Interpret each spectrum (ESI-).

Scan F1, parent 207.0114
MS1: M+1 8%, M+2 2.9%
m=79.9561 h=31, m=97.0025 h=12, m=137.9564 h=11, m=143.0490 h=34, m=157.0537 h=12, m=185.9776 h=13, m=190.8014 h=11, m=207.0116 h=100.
[M-H]- of C10H8O3S; best candidate, uncertain: 2-Naphthalenesulfonic acid, O=S(=O)(O)c1ccc2ccccc2c1. Retention 203 s. Energy setting: 40.

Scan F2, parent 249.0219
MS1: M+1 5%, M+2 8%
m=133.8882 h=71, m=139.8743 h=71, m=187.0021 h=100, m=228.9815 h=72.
Reads as inorganic or metal-containing ion. (p = 0.65). Retention 674 s. Energy setting: 40.

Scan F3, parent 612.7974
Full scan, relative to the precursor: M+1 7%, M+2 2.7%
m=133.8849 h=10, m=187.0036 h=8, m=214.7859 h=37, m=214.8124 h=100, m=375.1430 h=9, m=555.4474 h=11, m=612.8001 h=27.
Reads as inorganic or metal-containing ion. (p = 0.65). Retention 1470 s. Energy setting: 40.

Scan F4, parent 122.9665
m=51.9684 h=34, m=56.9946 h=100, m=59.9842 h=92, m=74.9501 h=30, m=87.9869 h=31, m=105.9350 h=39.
Reads as inorganic or metal-containing ion. (p = 0.65). Retention 1457 s. Energy setting: 40.

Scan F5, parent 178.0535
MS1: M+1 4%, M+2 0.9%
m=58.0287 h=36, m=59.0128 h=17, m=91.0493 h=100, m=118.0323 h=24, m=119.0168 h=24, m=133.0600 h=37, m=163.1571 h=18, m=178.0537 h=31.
Neutral losses: C2H4O2 to 118.0323. Retention 690 s. Energy setting: 40.

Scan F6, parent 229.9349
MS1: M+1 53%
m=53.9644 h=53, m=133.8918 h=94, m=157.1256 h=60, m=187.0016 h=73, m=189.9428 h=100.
Reads as inorganic or metal-containing ion. (p = 0.65). Retention 1474 s. Energy setting: 40.

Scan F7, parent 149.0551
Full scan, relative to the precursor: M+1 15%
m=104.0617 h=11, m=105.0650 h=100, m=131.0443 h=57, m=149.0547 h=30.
Tentative composition C6H11O2S-. The selected precursor is its M+2 isotope peak. Retention 677 s. Energy setting: 40.

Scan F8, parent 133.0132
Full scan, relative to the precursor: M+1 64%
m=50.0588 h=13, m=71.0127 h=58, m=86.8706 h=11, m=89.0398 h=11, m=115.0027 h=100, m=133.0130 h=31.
Neutral losses: H2O to 115.0027. Retention 766 s. Energy setting: 40.

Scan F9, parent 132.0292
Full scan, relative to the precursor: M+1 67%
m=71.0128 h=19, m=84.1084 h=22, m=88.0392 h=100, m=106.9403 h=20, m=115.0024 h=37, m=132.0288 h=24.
Neutral losses: NH3 to 115.0024, CO2 to 88.0392. Retention 693 s. Energy setting: 40.

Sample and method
Instrument: Thermo Q Exactive Orbitrap
Sample: run type: medium control; material: DMEM with 10% fetal bovine serum; chromatography: HILIC; SeQuant ZIC-pHILIC 5um polymer, 150x2.1mm; group: VEH
Data set: Identifying a tryptophan derivative in hydrogen peroxide-treated cell culture medium
